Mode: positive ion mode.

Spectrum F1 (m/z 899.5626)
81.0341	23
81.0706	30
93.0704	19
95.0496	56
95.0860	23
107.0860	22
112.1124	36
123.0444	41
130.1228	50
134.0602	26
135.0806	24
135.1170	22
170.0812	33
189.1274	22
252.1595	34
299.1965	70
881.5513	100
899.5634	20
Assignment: Ion formula probably C50H79N2O12+. Estimated probability 0.61. Elutes at 8.9 min.
Assigned peaks: 81.0341 = C5H5O+ | 81.0706 = C6H9+ | 93.0704 = C7H9+ | 95.0496 = C6H7O+ | 95.0860 = C7H11+ | 107.0860 = C8H11+ | 112.1124 = C7H14N+ | 123.0444 = C7H7O2+ | 130.1228 = C7H16NO+ | 134.0602 = C8H8NO+ | 135.0806 = C9H11O+ | 135.1170 = C10H15+ | 170.0812 = C8H12NO3+ | 189.1274 = C13H17O+ | 252.1595 = C14H22NO3+ | 899.5634 = C50H79N2O12+ (precursor)

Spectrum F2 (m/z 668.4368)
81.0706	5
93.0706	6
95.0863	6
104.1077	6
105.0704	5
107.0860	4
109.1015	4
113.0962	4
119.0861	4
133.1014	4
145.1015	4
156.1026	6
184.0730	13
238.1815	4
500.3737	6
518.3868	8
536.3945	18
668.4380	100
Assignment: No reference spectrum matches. No confident formula. Low-mass fragments fit 156.1026 C8H14NO2+, 119.0861 C9H11+, 113.0962 C7H13O+, 109.1015 C8H13+, 107.0860 C8H11+, 105.0704 C8H9+, 104.1077 C5H14NO+, 95.0863 C7H11+, 93.0706 C7H9+, 81.0706 C6H9+. Elutes at 9.1 min.

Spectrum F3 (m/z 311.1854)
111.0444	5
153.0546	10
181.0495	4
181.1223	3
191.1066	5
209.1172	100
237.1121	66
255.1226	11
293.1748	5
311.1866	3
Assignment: C17H27O5+; most likely C17H26O5 as [M+H]+. No structure assigned. Estimated probability 0.83. Elutes at 9.2 min.
Assigned peaks: 111.0444 = C6H7O2+ | 153.0546 = C8H9O3+ | 181.0495 = C9H9O4+ | 191.1066 = C12H15O2+ | 209.1172 = C12H17O3+ | 237.1121 = C13H17O4+ | 311.1866 = C17H27O5+ (precursor)

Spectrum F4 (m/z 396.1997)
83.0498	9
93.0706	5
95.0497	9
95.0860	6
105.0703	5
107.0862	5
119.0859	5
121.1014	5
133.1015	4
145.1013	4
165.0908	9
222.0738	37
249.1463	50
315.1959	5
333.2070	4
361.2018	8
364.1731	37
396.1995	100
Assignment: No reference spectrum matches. No confident formula. Low-mass fragments fit 121.1014 C9H13+, 119.0859 C9H11+, 107.0862 C8H11+, 105.0703 C8H9+, 95.0860 C7H11+, 95.0497 C6H7O+, 93.0706 C7H9+, 83.0498 C5H7O+. Elutes at 8.8 min.

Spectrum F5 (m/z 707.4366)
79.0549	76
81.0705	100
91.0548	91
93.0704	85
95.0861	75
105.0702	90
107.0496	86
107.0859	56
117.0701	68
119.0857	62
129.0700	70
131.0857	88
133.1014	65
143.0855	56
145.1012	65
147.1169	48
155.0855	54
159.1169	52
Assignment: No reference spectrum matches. Formula candidates: C39H63O11+ (score 0.83, explains 91%). If right, neutral C39H62O11, [M+H]+. If C39H63O11+: fragments: 159.1169 C12H15+, 155.0855 C12H11+, 147.1169 C11H15+, 143.0855 C11H11+, 131.0857 C10H11+, 129.0700 C10H9+, 119.0857 C9H11+, 117.0701 C9H9+, 107.0859 C8H11+, 107.0496 C7H7O+, 105.0702 C8H9+, 95.0861 C7H11+, 93.0704 C7H9+, 91.0548 C7H7+, 81.0705 C6H9+, 79.0549 C6H7+. Elutes at 9.2 min.

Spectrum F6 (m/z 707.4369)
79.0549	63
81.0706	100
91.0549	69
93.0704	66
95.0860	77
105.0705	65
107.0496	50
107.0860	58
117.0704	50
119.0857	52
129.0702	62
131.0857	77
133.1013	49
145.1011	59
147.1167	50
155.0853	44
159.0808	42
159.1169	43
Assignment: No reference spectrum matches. Formula candidates: C39H63O11+ (score 0.69, explains 86%). If right, neutral C39H62O11, [M+H]+. If C39H63O11+: fragment formulas: 159.1169 C12H15+, 159.0808 C11H11O+, 155.0853 C12H11+, 147.1167 C11H15+, 131.0857 C10H11+, 129.0702 C10H9+, 119.0857 C9H11+, 117.0704 C9H9+, 107.0860 C8H11+, 107.0496 C7H7O+, 105.0705 C8H9+, 95.0860 C7H11+, 93.0704 C7H9+, 91.0549 C7H7+, 81.0706 C6H9+, 79.0549 C6H7+. Elutes at 8.8 min.

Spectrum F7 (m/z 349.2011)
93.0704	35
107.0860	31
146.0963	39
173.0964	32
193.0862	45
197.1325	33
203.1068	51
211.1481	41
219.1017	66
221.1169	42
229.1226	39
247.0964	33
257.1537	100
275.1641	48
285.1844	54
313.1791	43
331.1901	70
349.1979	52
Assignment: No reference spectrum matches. No confident formula. Low-mass fragments fit 107.0860 C8H11+, 93.0704 C7H9+. Elutes at 8.8 min.

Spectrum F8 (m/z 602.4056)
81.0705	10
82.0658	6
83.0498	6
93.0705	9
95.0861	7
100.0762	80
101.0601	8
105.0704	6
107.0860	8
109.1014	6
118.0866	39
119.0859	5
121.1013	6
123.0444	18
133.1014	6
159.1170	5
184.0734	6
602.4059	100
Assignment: Ion formula probably C35H56NO7+. Estimated probability 0.79. Elutes at 9.0 min.
Assigned peaks: 81.0705 = C6H9+ | 82.0658 = C5H8N+ | 83.0498 = C5H7O+ | 93.0705 = C7H9+ | 95.0861 = C7H11+ | 100.0762 = C5H10NO+ | 101.0601 = C5H9O2+ | 105.0704 = C8H9+ | 107.0860 = C8H11+ | 109.1014 = C8H13+ | 118.0866 = C5H12NO2+ | 119.0859 = C9H11+ | 121.1013 = C9H13+ | 123.0444 = C7H7O2+ | 159.1170 = C12H15+ | 602.4059 = C35H56NO7+ (precursor)

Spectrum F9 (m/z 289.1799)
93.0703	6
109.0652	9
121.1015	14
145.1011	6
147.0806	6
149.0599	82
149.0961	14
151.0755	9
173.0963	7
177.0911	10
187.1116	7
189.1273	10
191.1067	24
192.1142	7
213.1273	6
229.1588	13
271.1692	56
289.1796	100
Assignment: C18H25O3+; most likely C18H24O3 as [M+H]+. No structure assigned. Estimated probability 0.89. Elutes at 9.0 min.
Assigned peaks: 93.0703 = C7H9+ | 109.0652 = C7H9O+ | 121.1015 = C9H13+ | 147.0806 = C10H11O+ | 149.0599 = C9H9O2+ | 149.0961 = C10H13O+ | 151.0755 = C9H11O2+ | 173.0963 = C12H13O+ | 177.0911 = C11H13O2+ | 187.1116 = C13H15O+ | 189.1273 = C13H17O+ | 191.1067 = C12H15O2+ | 213.1273 = C15H17O+ | 229.1588 = C16H21O+ | 289.1796 = C18H25O3+ (precursor)

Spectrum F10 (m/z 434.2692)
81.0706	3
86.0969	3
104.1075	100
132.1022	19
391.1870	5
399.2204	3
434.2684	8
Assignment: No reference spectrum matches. Formula candidates: C28H36NO3+ (score 0.78, explains 81%). If right, neutral C28H35NO3, [M+H]+. If C28H36NO3+: main product ions: 132.1022 C6H14NO2+, 104.1075 C5H14NO+. Elutes at 9.2 min.

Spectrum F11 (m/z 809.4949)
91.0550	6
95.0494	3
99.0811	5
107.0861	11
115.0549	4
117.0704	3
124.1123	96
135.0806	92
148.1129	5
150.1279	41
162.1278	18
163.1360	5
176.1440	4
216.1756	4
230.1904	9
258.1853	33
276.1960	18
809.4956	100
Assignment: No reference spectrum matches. No confident formula. Low-mass fragments fit 162.1278 C11H16N+, 150.1279 C10H16N+, 148.1129 C10H14N+, 135.0806 C9H11O+, 124.1123 C8H14N+, 107.0861 C8H11+, 99.0811 C6H11O+, 91.0550 C7H7+. Elutes at 9.0 min.

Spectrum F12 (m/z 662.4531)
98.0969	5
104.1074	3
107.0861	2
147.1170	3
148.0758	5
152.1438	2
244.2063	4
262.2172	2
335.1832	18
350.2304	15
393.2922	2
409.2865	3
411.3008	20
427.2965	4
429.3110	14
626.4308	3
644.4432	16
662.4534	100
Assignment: Ion formula probably C40H60N3O5+. This scan alone may not settle the call. Estimated probability 0.79. Elutes at 8.9 min.
Assigned peaks: 98.0969 = C6H12N+ | 104.1074 = C5H14NO+ | 107.0861 = C8H11+ | 147.1170 = C11H15+ | 148.0758 = C9H10NO+ | 152.1438 = C10H18N+ | 244.2063 = C17H26N+ | 262.2172 = C17H28NO+ | 393.2922 = C26H37N2O+ | 409.2865 = C26H37N2O2+ | 411.3008 = C26H39N2O2+ | 427.2965 = C26H39N2O3+ | 644.4432 = C40H58N3O4+ | 662.4534 = C40H60N3O5+ (precursor)

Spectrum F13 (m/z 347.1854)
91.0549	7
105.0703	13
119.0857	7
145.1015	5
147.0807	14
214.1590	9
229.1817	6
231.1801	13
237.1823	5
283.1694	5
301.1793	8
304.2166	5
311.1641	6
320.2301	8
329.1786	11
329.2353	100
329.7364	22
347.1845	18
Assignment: The ion is C20H27O5+. This scan alone may not settle the call. Some main peaks are unassigned, so the spectrum may be mixed. Elutes at 8.8 min.

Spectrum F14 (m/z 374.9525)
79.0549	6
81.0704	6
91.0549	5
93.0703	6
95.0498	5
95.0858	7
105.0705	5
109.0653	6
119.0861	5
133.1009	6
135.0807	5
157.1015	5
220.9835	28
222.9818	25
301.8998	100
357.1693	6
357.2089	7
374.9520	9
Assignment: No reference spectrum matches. No confident formula. Low-mass fragments fit 109.0653 C7H9O+, 105.0705 C8H9+, 95.0858 C7H11+, 93.0703 C7H9+, 91.0549 C7H7+, 81.0704 C6H9+, 79.0549 C6H7+. Elutes at 9.0 min.

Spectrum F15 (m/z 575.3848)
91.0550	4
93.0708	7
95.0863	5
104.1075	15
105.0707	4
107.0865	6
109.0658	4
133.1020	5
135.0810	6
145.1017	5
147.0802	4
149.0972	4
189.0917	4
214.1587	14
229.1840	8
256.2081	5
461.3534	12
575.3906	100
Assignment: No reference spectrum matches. No confident formula. Low-mass fragments fit 149.0972 C10H13O+, 135.0810 C9H11O+, 105.0707 C8H9+, 104.1075 C5H14NO+, 95.0863 C7H11+, 93.0708 C7H9+, 91.0550 C7H7+. Elutes at 8.8 min.

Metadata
Source given for the study: environmental samples
MS platform: Q Exactive
Preparation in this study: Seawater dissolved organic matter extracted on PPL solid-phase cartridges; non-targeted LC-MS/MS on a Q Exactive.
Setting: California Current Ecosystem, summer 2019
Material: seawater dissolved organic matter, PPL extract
Extract: PPL solid-phase extraction
Study: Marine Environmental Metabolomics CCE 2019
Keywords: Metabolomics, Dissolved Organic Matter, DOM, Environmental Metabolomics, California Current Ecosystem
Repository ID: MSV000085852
